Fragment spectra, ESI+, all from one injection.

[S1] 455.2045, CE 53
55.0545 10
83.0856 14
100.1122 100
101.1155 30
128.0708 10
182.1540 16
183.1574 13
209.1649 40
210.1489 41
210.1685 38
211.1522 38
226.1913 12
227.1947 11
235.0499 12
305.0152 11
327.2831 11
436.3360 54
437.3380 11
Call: By mass alone: 128.0708 C6H10NO2+, 100.1122 C6H14N+, 83.0856 C6H11+, 55.0545 C4H7+. The spectrum may be mixed. Retention 661 s.

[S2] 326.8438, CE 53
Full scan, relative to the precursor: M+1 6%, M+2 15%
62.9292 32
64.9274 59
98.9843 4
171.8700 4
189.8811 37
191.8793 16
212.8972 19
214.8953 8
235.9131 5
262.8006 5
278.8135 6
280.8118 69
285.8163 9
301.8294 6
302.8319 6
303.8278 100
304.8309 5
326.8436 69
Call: Likely inorganic or metal-containing ion. Estimated probability 0.80. Retention 664 s.

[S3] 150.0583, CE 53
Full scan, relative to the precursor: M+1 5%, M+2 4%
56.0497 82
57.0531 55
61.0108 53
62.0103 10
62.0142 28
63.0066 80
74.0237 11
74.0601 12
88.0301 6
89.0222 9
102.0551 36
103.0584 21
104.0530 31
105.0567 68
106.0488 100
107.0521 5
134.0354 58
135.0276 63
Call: Composition C5H12NO2S+; not identified further. Much of the strong signal is not assigned to this ion. Retention 663 s.

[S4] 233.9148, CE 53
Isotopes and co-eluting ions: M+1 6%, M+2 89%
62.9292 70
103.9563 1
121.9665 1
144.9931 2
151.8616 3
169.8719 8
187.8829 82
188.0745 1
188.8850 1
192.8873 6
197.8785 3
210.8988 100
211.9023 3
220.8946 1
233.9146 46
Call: Likely inorganic or metal-containing ion. Estimated probability 0.80. Retention 664 s.

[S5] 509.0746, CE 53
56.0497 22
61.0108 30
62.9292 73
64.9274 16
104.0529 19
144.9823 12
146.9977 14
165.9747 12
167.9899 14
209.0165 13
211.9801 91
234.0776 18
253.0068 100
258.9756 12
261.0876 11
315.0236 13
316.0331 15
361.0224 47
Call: By mass alone: 56.0497 C3H6N+. Retention 665 s.

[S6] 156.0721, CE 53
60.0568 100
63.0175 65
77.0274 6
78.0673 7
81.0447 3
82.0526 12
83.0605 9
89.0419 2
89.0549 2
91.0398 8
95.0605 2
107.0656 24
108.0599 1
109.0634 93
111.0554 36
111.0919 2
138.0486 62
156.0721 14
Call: By mass alone: 83.0605 C4H7N2+. Retention 667 s.

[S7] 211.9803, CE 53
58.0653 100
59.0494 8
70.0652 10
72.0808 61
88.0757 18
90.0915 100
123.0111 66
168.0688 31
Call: No annotation. The spectrum may be mixed. Retention 660 s.

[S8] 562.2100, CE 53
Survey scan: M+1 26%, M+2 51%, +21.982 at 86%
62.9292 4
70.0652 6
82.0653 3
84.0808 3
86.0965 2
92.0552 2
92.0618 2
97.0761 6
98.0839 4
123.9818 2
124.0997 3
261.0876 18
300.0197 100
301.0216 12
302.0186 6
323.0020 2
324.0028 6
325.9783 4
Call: By mass alone: 97.0761 C5H9N2+, 70.0652 C4H8N+. Retention 658 s.

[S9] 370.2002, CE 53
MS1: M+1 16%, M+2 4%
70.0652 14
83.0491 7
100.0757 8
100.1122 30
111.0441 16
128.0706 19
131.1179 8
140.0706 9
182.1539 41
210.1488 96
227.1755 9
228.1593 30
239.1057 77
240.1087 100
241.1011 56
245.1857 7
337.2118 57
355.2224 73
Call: By mass alone: 140.0706 C7H10NO2+, 131.1179 C6H15N2O+, 128.0706 C6H10NO2+, 111.0441 C6H7O2+, 100.1122 C6H14N+, 100.0757 C5H10NO+, 83.0491 C5H7O+, 70.0652 C4H8N+. Formula candidates: C16H29N5O3P+ (score 0.09, explains 92%). Retention 661 s.

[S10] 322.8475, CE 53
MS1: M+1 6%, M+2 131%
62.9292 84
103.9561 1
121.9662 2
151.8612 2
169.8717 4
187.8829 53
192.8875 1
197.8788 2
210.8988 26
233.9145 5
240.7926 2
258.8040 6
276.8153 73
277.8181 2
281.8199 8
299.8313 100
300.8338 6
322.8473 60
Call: Likely inorganic or metal-containing ion. Estimated probability 0.80. Retention 669 s.

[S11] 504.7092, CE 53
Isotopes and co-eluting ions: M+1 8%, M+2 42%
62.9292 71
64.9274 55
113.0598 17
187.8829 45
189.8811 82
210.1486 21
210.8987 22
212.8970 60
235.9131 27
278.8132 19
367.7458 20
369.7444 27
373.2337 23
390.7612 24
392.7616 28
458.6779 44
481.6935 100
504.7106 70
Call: Likely inorganic or metal-containing ion. Estimated probability 0.80. Retention 665 s.

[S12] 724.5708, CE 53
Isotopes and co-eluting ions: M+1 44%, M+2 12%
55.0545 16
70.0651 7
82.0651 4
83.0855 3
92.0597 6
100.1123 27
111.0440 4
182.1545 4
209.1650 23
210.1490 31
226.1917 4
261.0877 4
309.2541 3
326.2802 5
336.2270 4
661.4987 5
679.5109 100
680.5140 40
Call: By mass alone: 100.1123 C6H14N+, 70.0651 C4H8N+, 55.0545 C4H7+. Retention 662 s.

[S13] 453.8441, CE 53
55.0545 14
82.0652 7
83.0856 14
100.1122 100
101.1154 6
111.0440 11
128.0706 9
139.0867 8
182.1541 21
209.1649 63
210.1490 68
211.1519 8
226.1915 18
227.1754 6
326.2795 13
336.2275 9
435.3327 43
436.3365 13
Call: By mass alone: 139.0867 C7H11N2O+, 128.0706 C6H10NO2+, 111.0440 C6H7O2+, 100.1122 C6H14N+, 83.0856 C6H11+, 82.0652 C5H8N+, 55.0545 C4H7+. The spectrum may be mixed. Retention 661 s.

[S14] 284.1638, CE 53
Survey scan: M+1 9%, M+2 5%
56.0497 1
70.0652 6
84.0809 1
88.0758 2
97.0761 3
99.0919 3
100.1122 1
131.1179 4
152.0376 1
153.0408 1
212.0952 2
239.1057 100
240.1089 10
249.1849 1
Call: Losses from the precursor: C2H7N to 239.1057. Formula candidates: C10H26N3O4S+ (score 0.88, explains 83%). The first would be C10H25N3O4S as [M+H]+. Assuming C10H26N3O4S+: fragments: 239.1057 C8H19N2O4S+, 131.1179 C6H15N2O+, 70.0652 C4H8N+. Retention 668 s.

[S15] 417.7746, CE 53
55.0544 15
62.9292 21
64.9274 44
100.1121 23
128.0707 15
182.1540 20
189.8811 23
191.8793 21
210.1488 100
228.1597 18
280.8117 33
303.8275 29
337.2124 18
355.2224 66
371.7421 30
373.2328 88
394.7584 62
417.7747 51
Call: By mass alone: 128.0707 C6H10NO2+, 100.1121 C6H14N+, 55.0544 C4H7+. The spectrum may be mixed. Retention 661 s.

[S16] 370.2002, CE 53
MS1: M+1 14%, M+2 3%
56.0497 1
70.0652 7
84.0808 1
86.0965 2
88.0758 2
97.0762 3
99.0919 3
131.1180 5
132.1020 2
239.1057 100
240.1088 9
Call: By mass alone: 131.1180 C6H15N2O+, 70.0652 C4H8N+. Formula candidates: C16H29N5O3P+ (score 0.25, explains 100%). Retention 664 s.

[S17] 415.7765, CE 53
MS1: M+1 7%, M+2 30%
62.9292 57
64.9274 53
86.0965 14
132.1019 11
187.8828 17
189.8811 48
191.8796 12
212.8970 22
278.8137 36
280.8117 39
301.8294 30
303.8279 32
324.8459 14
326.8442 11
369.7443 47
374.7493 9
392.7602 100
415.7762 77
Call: Likely inorganic or metal-containing ion. Estimated probability 0.80. Retention 657 s.

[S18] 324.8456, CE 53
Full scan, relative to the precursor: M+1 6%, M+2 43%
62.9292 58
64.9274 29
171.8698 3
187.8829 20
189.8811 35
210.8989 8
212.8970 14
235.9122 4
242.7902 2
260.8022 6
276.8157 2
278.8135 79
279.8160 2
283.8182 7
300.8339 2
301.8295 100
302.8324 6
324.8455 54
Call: Likely inorganic or metal-containing ion. Estimated probability 0.80. Retention 668 s.

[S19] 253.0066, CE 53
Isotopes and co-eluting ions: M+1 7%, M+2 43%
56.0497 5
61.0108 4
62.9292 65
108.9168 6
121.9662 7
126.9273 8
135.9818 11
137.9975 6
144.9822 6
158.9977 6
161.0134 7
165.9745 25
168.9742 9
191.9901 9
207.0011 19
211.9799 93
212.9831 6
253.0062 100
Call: Likely inorganic or metal-containing ion. Estimated probability 0.80. Retention 660 s.

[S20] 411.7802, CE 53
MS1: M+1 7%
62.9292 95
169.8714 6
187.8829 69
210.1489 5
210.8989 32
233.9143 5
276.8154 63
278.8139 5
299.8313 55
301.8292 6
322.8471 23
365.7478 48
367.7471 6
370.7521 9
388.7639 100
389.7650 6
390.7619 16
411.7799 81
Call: Likely inorganic or metal-containing ion. Estimated probability 0.80. Retention 661 s.

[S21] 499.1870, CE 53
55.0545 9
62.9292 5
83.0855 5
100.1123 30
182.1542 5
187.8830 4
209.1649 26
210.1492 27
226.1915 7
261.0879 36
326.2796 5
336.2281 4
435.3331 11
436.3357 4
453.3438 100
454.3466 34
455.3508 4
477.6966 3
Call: By mass alone: 100.1123 C6H14N+, 55.0545 C4H7+. The spectrum may be mixed. Retention 669 s.

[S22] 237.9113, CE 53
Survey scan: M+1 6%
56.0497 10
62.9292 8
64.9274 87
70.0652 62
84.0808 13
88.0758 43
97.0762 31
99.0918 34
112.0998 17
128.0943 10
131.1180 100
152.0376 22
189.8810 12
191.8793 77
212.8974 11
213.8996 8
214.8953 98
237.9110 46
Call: No annotation. Retention 668 s.

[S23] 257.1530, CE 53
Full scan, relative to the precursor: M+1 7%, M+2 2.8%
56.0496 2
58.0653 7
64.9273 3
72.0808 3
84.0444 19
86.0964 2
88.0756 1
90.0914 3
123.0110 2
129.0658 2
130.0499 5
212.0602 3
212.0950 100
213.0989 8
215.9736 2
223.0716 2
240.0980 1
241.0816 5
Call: Losses from the precursor: C2H7N to 212.0950. By mass alone: 58.0653 C3H8N+. Retention 660 s.

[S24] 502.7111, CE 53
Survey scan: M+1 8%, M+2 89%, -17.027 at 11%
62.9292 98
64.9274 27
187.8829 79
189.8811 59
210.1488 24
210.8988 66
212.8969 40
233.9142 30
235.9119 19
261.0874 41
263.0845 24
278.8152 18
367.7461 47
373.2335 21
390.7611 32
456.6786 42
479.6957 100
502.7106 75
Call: Likely inorganic or metal-containing ion. Estimated probability 0.80. Retention 661 s.

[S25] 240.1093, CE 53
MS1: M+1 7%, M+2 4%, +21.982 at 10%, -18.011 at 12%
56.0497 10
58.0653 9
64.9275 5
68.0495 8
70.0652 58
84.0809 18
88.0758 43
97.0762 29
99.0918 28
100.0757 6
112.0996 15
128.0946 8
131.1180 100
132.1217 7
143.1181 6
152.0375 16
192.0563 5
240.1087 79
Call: By mass alone: 143.1181 C7H15N2O+, 131.1180 C6H15N2O+, 100.0757 C5H10NO+, 99.0918 C5H11N2+, 97.0762 C5H9N2+, 88.0758 C4H10NO+, 84.0809 C5H10N+, 70.0652 C4H8N+, 68.0495 C4H6N+, 58.0653 C3H8N+, 56.0497 C3H6N+. Possible markers: 84.0809 (lysine or pipecolate immonium), 70.0652 (proline immonium). Retention 668 s.

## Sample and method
Acquired on: Thermo Q Exactive Orbitrap
Run details: method: MS/MS positive mode; run type: pooled QC; chromatography: HILIC; SeQuant ZIC-pHILIC (150 x 4.2 mm, 5 um); material: Cultured cells
Dataset: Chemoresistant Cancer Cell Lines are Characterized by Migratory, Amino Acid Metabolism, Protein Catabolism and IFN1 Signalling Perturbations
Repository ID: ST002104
